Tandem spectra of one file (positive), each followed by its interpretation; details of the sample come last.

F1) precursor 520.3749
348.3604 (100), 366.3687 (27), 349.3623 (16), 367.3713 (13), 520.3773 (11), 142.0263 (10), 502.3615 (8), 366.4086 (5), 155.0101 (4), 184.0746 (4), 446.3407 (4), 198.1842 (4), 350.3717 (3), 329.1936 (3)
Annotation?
Likely the lipid LPE O-22:2 (C27H54NO6P, [M+H]+). Eluted at 507 s.
Annotated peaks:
- m/z 520.3773 C27H55NO6P+ precursor
- m/z 502.3615 C27H53NO5P+
- m/z 366.4086 C25H52N+
- m/z 366.3687 C24H48NO+
- m/z 348.3604 C24H46N+
- m/z 155.0101 C3H8O5P+
- m/z 142.0263 C2H9NO4P+

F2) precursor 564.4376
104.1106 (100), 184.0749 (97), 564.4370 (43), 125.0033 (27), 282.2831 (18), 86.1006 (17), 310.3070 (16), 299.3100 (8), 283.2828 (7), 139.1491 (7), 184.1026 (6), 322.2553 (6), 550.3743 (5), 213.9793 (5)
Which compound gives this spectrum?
Composition C30H63NO6P+; not identified further. Eluted at 509 s.

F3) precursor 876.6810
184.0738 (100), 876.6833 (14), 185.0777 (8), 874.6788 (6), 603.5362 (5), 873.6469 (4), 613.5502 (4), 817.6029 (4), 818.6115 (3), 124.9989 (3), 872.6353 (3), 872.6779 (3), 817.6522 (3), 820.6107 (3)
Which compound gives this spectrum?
Ion C52H95NO7P+, likely [M+H]+ of C52H94NO7P; structure open. Likely class: Glycerophospholipids. Eluted at 513 s.
Annotated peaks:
- m/z 603.5362 C39H71O4+

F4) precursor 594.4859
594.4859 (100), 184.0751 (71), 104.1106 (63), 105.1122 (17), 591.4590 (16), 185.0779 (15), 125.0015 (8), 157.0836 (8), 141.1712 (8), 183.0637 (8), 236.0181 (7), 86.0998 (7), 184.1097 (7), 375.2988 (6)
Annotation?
Composition C32H69NO6P+; not identified further. A better scan would help confirm this. Eluted at 519 s.

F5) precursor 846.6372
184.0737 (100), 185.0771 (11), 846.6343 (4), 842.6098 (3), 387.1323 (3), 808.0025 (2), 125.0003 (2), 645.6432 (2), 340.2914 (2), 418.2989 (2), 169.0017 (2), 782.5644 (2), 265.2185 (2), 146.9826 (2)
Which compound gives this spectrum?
Ion C50H89NO7P+, likely [M+H]+ of C50H88NO7P; structure open. Likely class: Glycerophospholipids. A better scan would help confirm this. Eluted at 521 s.

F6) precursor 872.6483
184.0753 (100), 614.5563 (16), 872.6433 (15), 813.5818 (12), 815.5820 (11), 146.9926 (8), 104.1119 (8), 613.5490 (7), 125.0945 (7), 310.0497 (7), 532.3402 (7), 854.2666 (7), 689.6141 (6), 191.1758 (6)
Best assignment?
Best ion formula, uncertain: C52H91NO7P+. A better scan would help confirm this. Eluted at 522 s.
Annotated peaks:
- m/z 872.6433 C52H91NO7P+ precursor
- m/z 813.5818 C49H82O7P+
- m/z 614.5563 C37H77NO3P+
- m/z 532.3402 C27H51NO7P+
- m/z 125.0945 C8H13O+

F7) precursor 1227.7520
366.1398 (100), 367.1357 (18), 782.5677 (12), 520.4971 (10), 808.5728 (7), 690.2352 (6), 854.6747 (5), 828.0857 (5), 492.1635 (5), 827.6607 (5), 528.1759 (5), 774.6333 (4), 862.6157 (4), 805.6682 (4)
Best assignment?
Ion C60H111N2O23+, likely [M+H]+ of C60H110N2O23; structure open. A better scan would help confirm this. Eluted at 522 s.
Annotated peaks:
- m/z 854.6747 C49H92NO10+
- m/z 808.5728 C42H82NO13+
- m/z 782.5677 C40H80NO13+
- m/z 492.1635 C27H26NO8+
- m/z 366.1398 C14H24NO10+
Possible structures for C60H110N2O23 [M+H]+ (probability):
- GA1 d18:1/16:0, CCCCCCCCCCCCCC=CC(O)C(COC1OC(CO)C(OC2OC(CO)C(OC3OC(CO)C(O)C(OC4OC(CO)C(O)C(O)C4O)C3NC(C)=O)C(O)C2O)C(O)C1O)NC(=O)CCCCCCCCCCCCCCC, p=0.06
- GA1 d18:0/28:5, CCCCCCC=CCCCCCCCC(=O)NC(COC1OC(CO)C(OC2OC(CO)C(OC3OC(CO)C(O)C(OC4OC(CO)C(O)C(O)C4O)C3NC(C)=O)C(O)C2O)C(O)C1O)C(O)CCCCCCCCCCCCCCC, p=0.06
- GA1 d18:0/32:6, CCCCCCCCCC=CCCCCC(=O)NC(COC1OC(CO)C(OC2OC(CO)C(OC3OC(CO)C(O)C(OC4OC(CO)C(O)C(O)C4O)C3NC(C)=O)C(O)C2O)C(O)C1O)C(O)CCCCCCCCCCCCCCC, p=0.06
- Gb4Cer d18:1/16:0, CCCCCCCCCCCCCC=CC(O)C(COC1OC(CO)C(OC2OC(CO)C(OC3OC(CO)C(O)C(OC4OC(CO)C(O)C(O)C4NC(C)=O)C3O)C(O)C2O)C(O)C1O)NC(=O)CCCCCCCCCCCCCCC, p=0.05
- GA1 d20:0/14:1, CCCCC=CCCCCCCCC(=O)NC(COC1OC(CO)C(OC2OC(CO)C(OC3OC(CO)C(O)C(OC4OC(CO)C(O)C(O)C4O)C3NC(C)=O)C(O)C2O)C(O)C1O)C(O)CCCCCCCCCCCCCCCCC, p=0.04
- other, p=0.73

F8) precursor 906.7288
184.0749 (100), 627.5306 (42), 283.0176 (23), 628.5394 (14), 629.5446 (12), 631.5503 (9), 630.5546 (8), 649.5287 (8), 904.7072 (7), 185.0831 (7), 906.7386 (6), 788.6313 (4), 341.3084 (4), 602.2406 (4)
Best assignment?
Ion C54H101NO7P+, likely [M+H]+ of C54H100NO7P; structure open. A better scan would help confirm this. Eluted at 522 s.
Annotated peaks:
- m/z 906.7386 C54H101NO7P+ precursor
- m/z 649.5287 C40H74O4P+
- m/z 630.5546 C37H77NO4P+
- m/z 628.5394 C37H75NO4P+

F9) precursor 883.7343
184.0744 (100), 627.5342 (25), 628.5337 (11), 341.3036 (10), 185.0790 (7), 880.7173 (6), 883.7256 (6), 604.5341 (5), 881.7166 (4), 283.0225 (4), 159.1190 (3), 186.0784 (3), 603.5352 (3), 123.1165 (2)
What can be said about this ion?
Tentatively the lipid PC O-44:3 (C52H100NO7P, [M+H]+). The selected precursor is its M+1 isotope peak. Eluted at 522 s.

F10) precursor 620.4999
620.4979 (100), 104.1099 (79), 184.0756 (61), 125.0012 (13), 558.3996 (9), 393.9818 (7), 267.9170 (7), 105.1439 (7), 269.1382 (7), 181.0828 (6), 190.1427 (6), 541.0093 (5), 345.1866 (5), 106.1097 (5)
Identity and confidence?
Best ion formula, uncertain: C34H71NO6P+. Eluted at 523 s.

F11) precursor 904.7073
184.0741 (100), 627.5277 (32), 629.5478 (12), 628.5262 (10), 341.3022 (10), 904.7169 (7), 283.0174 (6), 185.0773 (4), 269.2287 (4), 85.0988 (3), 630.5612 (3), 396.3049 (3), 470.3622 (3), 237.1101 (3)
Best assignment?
Tentatively the lipid PC O-46:6 (C54H98NO7P, [M+H]+). A better scan would help confirm this. Eluted at 524 s.
Annotated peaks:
- m/z 904.7169 C54H99NO7P+ precursor
- m/z 629.5478 C41H73O4+
- m/z 628.5262 C40H70NO4+
- m/z 341.3022 C21H41O3+

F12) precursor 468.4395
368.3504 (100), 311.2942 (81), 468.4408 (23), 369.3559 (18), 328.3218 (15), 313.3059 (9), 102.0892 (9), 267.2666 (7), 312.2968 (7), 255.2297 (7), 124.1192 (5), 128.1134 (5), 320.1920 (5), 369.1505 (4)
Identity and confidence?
[M+H]+ of C29H57NO3; a weak lead is CCCCCCCCCCCCCCCCCC(=O)OCCN1C(C)(C)CC(O)CC1(C)C or something close to it. Likely class: Fatty Acyls. Eluted at 536 s.
Annotated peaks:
- m/z 468.4408 C29H58NO3+ precursor
- m/z 368.3504 C23H46NO2+
- m/z 328.3218 C20H42NO2+
- m/z 311.2942 C20H39O2+
- m/z 267.2666 C18H35O+
- m/z 255.2297 C16H31O2+
Possible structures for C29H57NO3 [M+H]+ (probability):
- CCCCCCCCCCCCCCCCCC(=O)OCCN1C(C)(C)CC(O)CC1(C)C, p=0.61
- other, p=0.39

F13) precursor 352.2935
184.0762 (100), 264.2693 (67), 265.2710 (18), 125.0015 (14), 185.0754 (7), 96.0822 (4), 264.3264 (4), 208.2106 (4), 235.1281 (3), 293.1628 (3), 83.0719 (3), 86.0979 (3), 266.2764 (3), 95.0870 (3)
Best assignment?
Ranked ion formulas (unconfirmed): C20H38N3O2+ (50% of fragment height). Eluted at 538 s.

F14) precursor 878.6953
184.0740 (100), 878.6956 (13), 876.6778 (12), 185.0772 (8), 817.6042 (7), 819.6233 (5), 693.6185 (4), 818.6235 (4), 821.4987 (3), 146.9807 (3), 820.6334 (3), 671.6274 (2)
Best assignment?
Ion C52H97NO7P+, likely [M+H]+ of C52H96NO7P; structure open. Eluted at 542 s.
Annotated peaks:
- m/z 878.6956 C52H97NO7P+ precursor
- m/z 819.6233 C49H88O7P+

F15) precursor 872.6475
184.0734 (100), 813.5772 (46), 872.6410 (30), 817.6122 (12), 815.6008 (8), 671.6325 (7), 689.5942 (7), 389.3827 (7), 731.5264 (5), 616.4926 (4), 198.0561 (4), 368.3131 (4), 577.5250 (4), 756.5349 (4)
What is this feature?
Best ion formula, uncertain: C52H91NO7P+. Eluted at 543 s.
Annotated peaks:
- m/z 872.6410 C52H91NO7P+ precursor
- m/z 817.6122 C49H86O7P+
- m/z 813.5772 C49H82O7P+
- m/z 671.6325 C45H83O3+
- m/z 577.5250 C34H74O4P+
- m/z 368.3131 C22H42NO3+
- m/z 198.0561 C12H8NO2+

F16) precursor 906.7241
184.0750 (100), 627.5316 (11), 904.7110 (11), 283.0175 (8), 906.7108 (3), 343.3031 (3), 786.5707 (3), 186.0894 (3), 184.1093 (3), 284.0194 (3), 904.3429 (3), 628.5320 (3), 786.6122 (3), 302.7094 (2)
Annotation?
Likely the lipid PC O-46:5 (C54H100NO7P, [M+H]+). Eluted at 553 s.
Annotated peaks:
- m/z 627.5316 C41H71O4+

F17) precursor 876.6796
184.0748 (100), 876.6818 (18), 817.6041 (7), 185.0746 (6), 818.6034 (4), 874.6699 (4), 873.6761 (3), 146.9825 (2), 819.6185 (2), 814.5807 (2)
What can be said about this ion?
Ion C52H95NO7P+, likely [M+H]+ of C52H94NO7P; structure open. Eluted at 558 s.
Annotated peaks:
- m/z 876.6818 C52H95NO7P+ precursor
- m/z 817.6041 C49H86O7P+

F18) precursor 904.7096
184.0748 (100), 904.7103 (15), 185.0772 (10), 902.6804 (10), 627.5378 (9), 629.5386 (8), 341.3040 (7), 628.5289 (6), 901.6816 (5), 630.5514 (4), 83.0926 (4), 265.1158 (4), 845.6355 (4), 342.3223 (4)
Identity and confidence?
Tentatively the lipid PC O-46:6 (C54H98NO7P, [M+H]+). A better scan would help confirm this. Eluted at 560 s.
Annotated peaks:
- m/z 904.7103 C54H99NO7P+ precursor
- m/z 630.5514 C37H77NO4P+
- m/z 628.5289 C40H70NO4+
- m/z 627.5378 C41H71O4+
- m/z 341.3040 C21H41O3+

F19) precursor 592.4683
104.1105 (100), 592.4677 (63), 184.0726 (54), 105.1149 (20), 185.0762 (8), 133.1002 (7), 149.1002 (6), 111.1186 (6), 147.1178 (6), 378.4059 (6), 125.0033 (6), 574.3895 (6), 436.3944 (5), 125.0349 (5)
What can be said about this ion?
Composition C32H67NO6P+; not identified further. A better scan would help confirm this. Much of the strong signal is not assigned to this ion. Eluted at 568 s.

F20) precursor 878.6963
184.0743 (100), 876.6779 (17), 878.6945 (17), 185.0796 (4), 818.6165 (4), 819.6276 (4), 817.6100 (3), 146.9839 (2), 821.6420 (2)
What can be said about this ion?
Ion C52H97NO7P+, likely [M+H]+ of C52H96NO7P; structure open. Eluted at 574 s.

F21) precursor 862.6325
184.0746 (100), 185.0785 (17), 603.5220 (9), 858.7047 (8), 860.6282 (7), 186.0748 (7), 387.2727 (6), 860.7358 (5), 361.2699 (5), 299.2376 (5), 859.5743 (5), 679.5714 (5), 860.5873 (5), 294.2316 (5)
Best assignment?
Ion C50H89NO8P+, likely [M+H]+ of C50H88NO8P; structure open. Eluted at 576 s.
Annotated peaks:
- m/z 361.2699 C23H37O3+
- m/z 299.2376 C21H31O+
- m/z 186.0748 C8H12NO4+

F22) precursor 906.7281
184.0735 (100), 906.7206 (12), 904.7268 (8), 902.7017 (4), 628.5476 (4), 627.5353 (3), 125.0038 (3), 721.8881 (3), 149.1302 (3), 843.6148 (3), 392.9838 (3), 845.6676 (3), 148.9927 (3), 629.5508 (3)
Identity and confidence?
Ion C54H101NO7P+, likely [M+H]+ of C54H100NO7P; structure open. Likely class: Glycerophospholipids. Eluted at 577 s.

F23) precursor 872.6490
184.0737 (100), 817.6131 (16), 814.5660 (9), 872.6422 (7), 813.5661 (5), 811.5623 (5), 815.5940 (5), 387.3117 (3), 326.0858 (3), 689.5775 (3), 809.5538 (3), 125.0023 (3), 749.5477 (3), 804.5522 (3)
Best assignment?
Tentatively the lipid PC O-44:8 (C52H90NO7P, [M+H]+). A better scan would help confirm this. Eluted at 582 s.
Annotated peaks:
- m/z 872.6422 C52H91NO7P+ precursor
- m/z 817.6131 C49H86O7P+
- m/z 815.5940 C49H84O7P+
- m/z 814.5660 C48H81NO7P+

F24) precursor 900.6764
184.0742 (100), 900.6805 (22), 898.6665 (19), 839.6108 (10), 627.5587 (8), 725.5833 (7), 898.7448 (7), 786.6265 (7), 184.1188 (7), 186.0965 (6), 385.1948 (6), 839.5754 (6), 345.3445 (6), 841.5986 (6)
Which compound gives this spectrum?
Best ion formula, uncertain: C54H95NO7P+. A better scan would help confirm this. Eluted at 585 s.
Annotated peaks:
- m/z 900.6805 C54H95NO7P+ precursor
- m/z 725.5833 C43H82O6P+

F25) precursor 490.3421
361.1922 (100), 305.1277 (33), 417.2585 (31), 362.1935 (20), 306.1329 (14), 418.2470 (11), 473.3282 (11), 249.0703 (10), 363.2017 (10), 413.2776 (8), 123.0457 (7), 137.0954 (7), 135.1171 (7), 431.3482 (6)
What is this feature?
Best ion formula, uncertain: C29H49NO3P+. Likely class: Benzene and substituted derivatives. A better scan would help confirm this. Eluted at 587 s.
Annotated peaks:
- m/z 418.2470 C24H37NO3P+
- m/z 361.1922 C21H30O3P+
- m/z 305.1277 C17H22O3P+
- m/z 135.1171 C10H15+
Possible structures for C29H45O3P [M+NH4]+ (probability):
- bis(2,4-ditert-butylphenyl) methyl phosphite, COP(Oc1ccc(C(C)(C)C)cc1C(C)(C)C)Oc1ccc(C(C)(C)C)cc1C(C)(C)C, p=0.29
- CC(C)(C)c1ccc(OP(C)(=O)Oc2ccc(C(C)(C)C)cc2C(C)(C)C)c(C(C)(C)C)c1, p=0.08
- other, p=0.63

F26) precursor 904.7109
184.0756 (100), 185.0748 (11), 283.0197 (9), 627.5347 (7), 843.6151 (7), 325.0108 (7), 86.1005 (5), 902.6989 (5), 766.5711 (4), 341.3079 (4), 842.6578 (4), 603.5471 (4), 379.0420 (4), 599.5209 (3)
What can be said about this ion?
Ion C54H99NO7P+, likely [M+H]+ of C54H98NO7P; structure open. Eluted at 592 s.
Annotated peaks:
- m/z 627.5347 C41H71O4+

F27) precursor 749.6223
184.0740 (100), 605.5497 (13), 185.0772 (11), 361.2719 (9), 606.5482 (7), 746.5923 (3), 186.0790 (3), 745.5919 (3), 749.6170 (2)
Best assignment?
Best ion formula, uncertain: C42H87NO7P+. The selected precursor is its M+1 isotope peak. Eluted at 597 s.

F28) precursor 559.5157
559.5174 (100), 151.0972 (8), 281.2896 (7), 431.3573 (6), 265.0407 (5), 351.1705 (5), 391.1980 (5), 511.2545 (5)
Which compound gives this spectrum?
Composition C34H68N2NaO2+; not identified further. Another ion of the same compound would help confirm this. Eluted at 598 s.

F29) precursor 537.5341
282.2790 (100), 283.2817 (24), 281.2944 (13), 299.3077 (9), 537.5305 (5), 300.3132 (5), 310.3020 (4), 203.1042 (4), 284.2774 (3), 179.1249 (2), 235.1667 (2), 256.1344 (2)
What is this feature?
[M+H]+ of C34H68N2O2; a weak lead is N-[2-(hexadecanoylamino)ethyl]hexadecanamide, CCCCCCCCCCCCCCCC(=O)NCCNC(=O)CCCCCCCCCCCCCCC or something close to it. Eluted at 600 s.
Annotated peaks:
- m/z 537.5305 C34H69N2O2+ precursor
- m/z 282.2790 C18H36NO+
- m/z 281.2944 C18H37N2+
Possible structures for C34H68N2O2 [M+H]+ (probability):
- N-[2-(hexadecanoylamino)ethyl]hexadecanamide, CCCCCCCCCCCCCCCC(=O)NCCNC(=O)CCCCCCCCCCCCCCC, p=0.67
- other, p=0.33

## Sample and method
Sample origin: Homo sapiens
MS platform: maXis
Study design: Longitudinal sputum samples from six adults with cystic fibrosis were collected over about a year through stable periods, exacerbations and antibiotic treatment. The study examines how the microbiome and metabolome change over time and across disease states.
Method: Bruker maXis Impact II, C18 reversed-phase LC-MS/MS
Clinical group: cystic fibrosis
Extract: ethyl acetate and methanol
Material: sputum
Dataset: Longitudinal CF Sputum Samples
Keywords: Cystic Fibrosis
